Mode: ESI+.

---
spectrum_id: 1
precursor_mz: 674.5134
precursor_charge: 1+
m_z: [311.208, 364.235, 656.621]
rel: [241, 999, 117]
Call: Ion formula probably C37H73NO7P+. Elutes at 1245 s.

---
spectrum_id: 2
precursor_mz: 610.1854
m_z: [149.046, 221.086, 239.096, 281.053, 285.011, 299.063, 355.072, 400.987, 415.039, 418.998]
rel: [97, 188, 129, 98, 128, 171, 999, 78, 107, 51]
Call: Likely siloxane background ion. Elutes at 1245 s.

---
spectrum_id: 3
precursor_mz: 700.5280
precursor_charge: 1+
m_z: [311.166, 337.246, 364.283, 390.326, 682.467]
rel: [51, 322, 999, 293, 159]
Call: The ion is C39H75NO7P+. A better scan would help confirm this. Elutes at 1252 s.

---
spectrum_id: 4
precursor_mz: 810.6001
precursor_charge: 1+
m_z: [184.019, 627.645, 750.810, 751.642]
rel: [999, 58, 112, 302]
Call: Ion formula probably C46H85NO8P+. A better scan would help confirm this. Much of the strong signal is not assigned to this ion. Elutes at 1260 s.

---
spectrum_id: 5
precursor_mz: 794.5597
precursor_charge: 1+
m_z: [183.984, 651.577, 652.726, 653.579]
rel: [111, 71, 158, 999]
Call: Ion formula probably C45H79NO8P+. The selected precursor is its M+2 isotope peak. Elutes at 1261 s.

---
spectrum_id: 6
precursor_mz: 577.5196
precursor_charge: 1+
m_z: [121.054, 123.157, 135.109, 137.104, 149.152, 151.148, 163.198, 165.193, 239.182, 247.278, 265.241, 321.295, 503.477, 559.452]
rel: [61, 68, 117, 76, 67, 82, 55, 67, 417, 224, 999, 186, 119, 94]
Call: Ion formula probably C37H69O4+. A better scan would help confirm this. Much of the strong signal is not assigned to this ion. Elutes at 1269 s.

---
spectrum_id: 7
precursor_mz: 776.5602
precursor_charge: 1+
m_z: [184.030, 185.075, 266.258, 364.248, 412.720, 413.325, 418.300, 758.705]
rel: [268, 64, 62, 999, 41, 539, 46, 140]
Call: The ion is C45H79NO7P+. A better scan would help confirm this. Elutes at 1270 s.
Fragment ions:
m/z 364.248 C21H34NO4+
m/z 184.030 C8H9O3P+•

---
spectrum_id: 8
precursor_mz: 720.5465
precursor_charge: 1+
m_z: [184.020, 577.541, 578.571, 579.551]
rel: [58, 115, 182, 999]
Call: Ion formula probably C39H77NO8P+. The selected precursor is its M+2 isotope peak. Elutes at 1272 s.

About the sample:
Species: Homo sapiens
MS platform: LTQ Orbitrap Velos
Study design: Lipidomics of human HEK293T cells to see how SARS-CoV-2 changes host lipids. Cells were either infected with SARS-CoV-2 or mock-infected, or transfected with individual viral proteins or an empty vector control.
Material: cells
Treatment: mock infection
Time: 24 h
Strain: HEK293T-ACE2
Project: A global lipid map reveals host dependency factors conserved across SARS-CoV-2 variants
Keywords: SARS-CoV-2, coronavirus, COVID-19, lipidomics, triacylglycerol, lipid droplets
